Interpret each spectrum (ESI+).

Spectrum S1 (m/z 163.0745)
vs (over 50%) | 105.035 [C7H5O+ (loss of C3H6O)] / 163.075 [precursor]
m (5 to 20%) | 106.014 / 106.033 / 107.076 / 127.091 / 145.102
Assignment: Ion formula C10H11O2+; adduct and structure open. A better scan would help confirm this. Confidence 0.98. Elutes at 224 s.
Structure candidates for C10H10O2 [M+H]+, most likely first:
- Benzoylacetone, CC(=O)CC(=O)c1ccccc1 0.44
- Allyl benzoate, C=CCOC(=O)c1ccccc1 0.09
- other 0.47

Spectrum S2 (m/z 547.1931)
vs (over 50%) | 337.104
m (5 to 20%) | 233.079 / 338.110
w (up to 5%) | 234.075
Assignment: Formula candidates: C29H32NaO9+ (score 0.21, explains 85%). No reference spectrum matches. Elutes at 155 s.

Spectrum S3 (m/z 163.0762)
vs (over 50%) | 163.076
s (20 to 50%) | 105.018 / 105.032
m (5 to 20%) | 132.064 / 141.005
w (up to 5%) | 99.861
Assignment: Tentative composition C10H11O2+. Elutes at 158 s.

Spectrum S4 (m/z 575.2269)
vs (over 50%) | 337.107 / 365.136
s (20 to 50%) | 233.078 [C11H14NaO4+] / 261.105 / 366.141
m (5 to 20%) | 262.114 / 336.095 / 337.016 / 338.080 / 338.110
w (up to 5%) | 170.078 / 231.056 / 234.074 / 265.145 [C15H21O4+] / 285.050 / 291.061 / 329.202 / 337.058 [C15H13O9+] / 338.013 / 367.202
Assignment: Ion C31H36NaO9+, likely [M+Na]+ of C31H36O9; structure open. Confidence 0.77. Elutes at 192 s.

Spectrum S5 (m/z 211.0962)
vs (over 50%) | 149.061 [C9H9O2+ (loss of C2H6O2)]
s (20 to 50%) | 105.032 [C7H5O+ benzoyl]
m (5 to 20%) | 75.906 / 106.040 / 124.047 / 150.023 / 150.050 / 165.122 / 191.029
w (up to 5%) | 149.020 / 188.017 / 205.052
Assignment: Likely 2-(2-Hydroxyethoxy)ethyl benzoate, O=C(OCCOCCO)c1ccccc1 (C11H14O4, [M+H]+). Likely class: Benzene and substituted derivatives. A better scan would help confirm this. Confidence 0.71. Elutes at 224 s.
Structure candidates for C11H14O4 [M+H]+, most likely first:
- 2-(2-Hydroxyethoxy)ethyl benzoate, O=C(OCCOCCO)c1ccccc1 0.71
- other 0.29

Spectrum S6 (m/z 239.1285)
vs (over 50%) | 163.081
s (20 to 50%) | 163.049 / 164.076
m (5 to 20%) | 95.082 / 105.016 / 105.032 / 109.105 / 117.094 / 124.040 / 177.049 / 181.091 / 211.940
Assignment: Ion formula C13H19O4+; adduct and structure open. A better scan would help confirm this. Some main peaks are unassigned, so the spectrum may be mixed. Elutes at 161 s.

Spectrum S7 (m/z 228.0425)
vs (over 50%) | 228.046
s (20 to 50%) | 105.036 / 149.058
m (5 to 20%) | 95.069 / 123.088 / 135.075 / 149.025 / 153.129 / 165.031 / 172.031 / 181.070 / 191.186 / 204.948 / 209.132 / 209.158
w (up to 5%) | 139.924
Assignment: Formula candidates: C8H10N3O3S+ (score 0.12, explains 43%). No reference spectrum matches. Elutes at 203 s.

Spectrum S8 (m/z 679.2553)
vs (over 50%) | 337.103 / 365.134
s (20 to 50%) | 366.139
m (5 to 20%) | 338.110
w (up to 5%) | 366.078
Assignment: Formula candidates: C33H43O15+ (score 0.34, explains 100%); C31H44NaO15+ (score 0.11, explains 100%). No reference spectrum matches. Elutes at 229 s.

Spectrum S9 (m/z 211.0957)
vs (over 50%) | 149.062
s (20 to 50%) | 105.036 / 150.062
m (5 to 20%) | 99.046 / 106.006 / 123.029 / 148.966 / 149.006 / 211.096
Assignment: Ion formula C11H15O4+; adduct and structure open. A better scan would help confirm this. Some main peaks are unassigned, so the spectrum may be mixed. Elutes at 220 s.

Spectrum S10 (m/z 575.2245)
vs (over 50%) | 337.107 / 365.133 [C20H22NaO5+]
m (5 to 20%) | 261.108 [C13H18NaO4+] / 338.108 / 365.018 / 366.140
w (up to 5%) | 233.063 / 262.126 / 271.232
Assignment: Ion C31H36NaO9+, likely [M+Na]+ of C31H36O9; structure open. Confidence 0.77. Elutes at 160 s.

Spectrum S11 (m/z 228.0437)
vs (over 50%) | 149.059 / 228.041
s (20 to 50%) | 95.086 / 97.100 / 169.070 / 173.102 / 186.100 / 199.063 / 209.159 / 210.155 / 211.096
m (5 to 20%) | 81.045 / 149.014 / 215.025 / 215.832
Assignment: Low-mass fragments fit 95.086 C7H11+. Formula: undetermined. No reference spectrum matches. Elutes at 184 s.

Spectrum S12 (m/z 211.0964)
vs (over 50%) | 105.034 [C7H5O+ benzoyl] / 149.061 [C9H9O2+ (loss of C2H6O2)]
m (5 to 20%) | 104.974 / 149.020 / 150.062 / 153.076 / 165.137
Assignment: Likely 2-(2-Hydroxyethoxy)ethyl benzoate, O=C(OCCOCCO)c1ccccc1 (C11H14O4, [M+H]+). Likely class: Benzene and substituted derivatives. Confidence 0.75. Elutes at 189 s.
Structure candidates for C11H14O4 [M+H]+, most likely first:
- 2-(2-Hydroxyethoxy)ethyl benzoate, O=C(OCCOCCO)c1ccccc1 0.75
- other 0.25

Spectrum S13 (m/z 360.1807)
vs (over 50%) | 163.076 [C10H11O2+]
s (20 to 50%) | 163.050
m (5 to 20%) | 105.017 [C3H5O4+] / 164.075 / 331.142
w (up to 5%) | 163.146 / 215.943 / 258.243 / 339.198 / 339.222 / 343.146
Assignment: [M+NH4]+ of C20H22O5; probably Di(propylene glycol) dibenzoate, CC(COCC(C)OC(=O)c1ccccc1)OC(=O)c1ccccc1 or a near isomer. Likely class: Benzene and substituted derivatives. A better scan would help confirm this. Confidence 0.79. Elutes at 154 s.
Structure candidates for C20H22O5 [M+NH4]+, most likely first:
- Di(propylene glycol) dibenzoate, CC(COCC(C)OC(=O)c1ccccc1)OC(=O)c1ccccc1 0.46
- 2-(2-benzoyloxypropoxy)propyl benzoate, CC(COC(=O)c1ccccc1)OCC(C)OC(=O)c1ccccc1 0.19
- 2-(1-benzoyloxypropan-2-yloxy)propyl benzoate, CC(COC(=O)c1ccccc1)OC(C)COC(=O)c1ccccc1 0.09
- 3-(3-benzoyloxypropoxy)propyl benzoate, O=C(OCCCOCCCOC(=O)c1ccccc1)c1ccccc1 0.08
- other 0.18

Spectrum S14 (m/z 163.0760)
vs (over 50%) | 163.076 [precursor]
s (20 to 50%) | 105.035 [C7H5O+ (loss of C3H6O)]
m (5 to 20%) | 75.023 / 105.006
Assignment: Tentative composition C10H11O2+. Confidence 0.61. Elutes at 228 s.
Structure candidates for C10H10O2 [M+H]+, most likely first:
- 3-methyl-2,4-benzodioxepine, CC1OC=c2ccccc2=CO1 0.40
- 1-hexa-1,3,5-triynoxybutan-2-ol, C#CC#CC#COCC(O)CC 0.04
- other 0.56

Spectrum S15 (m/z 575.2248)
vs (over 50%) | 337.102 [C18H18NaO5+] / 365.137
s (20 to 50%) | 261.110 / 366.132
m (5 to 20%) | 233.012 / 233.066 / 234.072 / 338.068 / 338.109 / 367.132 [C23H20NaO3+]
w (up to 5%) | 163.076 / 243.106 / 259.022 / 263.129 [C15H19O4+] / 306.776 / 311.165 / 327.001 / 363.131 / 366.049
Assignment: Ion C31H36NaO9+, likely [M+Na]+ of C31H36O9; structure open. A better scan would help confirm this. Confidence 0.74. Elutes at 193 s.

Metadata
MS platform: maXis
Study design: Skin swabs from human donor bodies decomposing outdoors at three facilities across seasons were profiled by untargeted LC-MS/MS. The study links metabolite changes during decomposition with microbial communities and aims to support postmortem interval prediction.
Run type: blank
Method: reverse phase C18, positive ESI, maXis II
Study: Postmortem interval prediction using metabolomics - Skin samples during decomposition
